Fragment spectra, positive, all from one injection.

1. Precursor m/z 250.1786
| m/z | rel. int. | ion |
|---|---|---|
| 97.9906 | 5 |  |
| 103.0548 | 6 | C8H7+ |
| 105.0698 | 44 | C8H9+ |
| 106.0743 | 7 |  |
| 117.0692 | 22 | C9H9+ |
| 118.0801 | 15 |  |
| 119.0798 | 8 |  |
| 131.0854 | 13 | C10H11+ |
| 133.1008 | 100 | C10H13+ |
| 134.1030 | 11 |  |
| 135.1119 | 6 |  |
| 137.0576 | 7 | C8H9O2+ |
| 150.0896 | 5 | C9H12NO+ |
| 212.0362 | 9 |  |
Call: Tentative composition C15H24NO2+. It comes off at 4.5 min.

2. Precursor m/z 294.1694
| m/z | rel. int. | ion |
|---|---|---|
| 102.0922 | 42 | C5H12NO+ |
| 103.0540 | 36 | C8H7+ |
| 108.0805 | 23 | C7H10N+ |
| 123.0434 | 42 | C7H7O2+ |
| 131.0488 | 100 | C9H7O+ |
| 136.0747 | 29 | C8H10NO+ |
| 147.0794 | 47 | C10H11O+ |
| 149.0588 | 73 | C9H9O2+ |
| 152.1083 | 26 | C9H14NO+ |
| 170.0998 | 22 |  |
| 193.0809 | 35 |  |
| 195.0892 | 21 |  |
| 203.0818 | 23 |  |
| 294.1704 | 24 | C16H24NO4+ precursor |
Call: Tentative composition C16H24NO4+. It comes off at 4.0 min.

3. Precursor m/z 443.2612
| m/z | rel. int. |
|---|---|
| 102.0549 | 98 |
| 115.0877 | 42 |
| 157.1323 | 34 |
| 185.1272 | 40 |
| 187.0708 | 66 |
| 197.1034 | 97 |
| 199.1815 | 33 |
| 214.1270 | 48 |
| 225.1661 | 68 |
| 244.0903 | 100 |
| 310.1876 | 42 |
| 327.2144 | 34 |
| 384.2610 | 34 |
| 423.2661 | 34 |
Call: By mass alone: 115.0877 C5H11N2O+, 102.0549 C4H8NO2+. It comes off at 4.3 min.

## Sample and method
Source: Homo sapiens
Mass spectrometer: maXis
Study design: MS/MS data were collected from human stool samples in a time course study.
Material: stool
Method: maXis instrument, MS/MS
Study: Human Stool Study from Human Stool
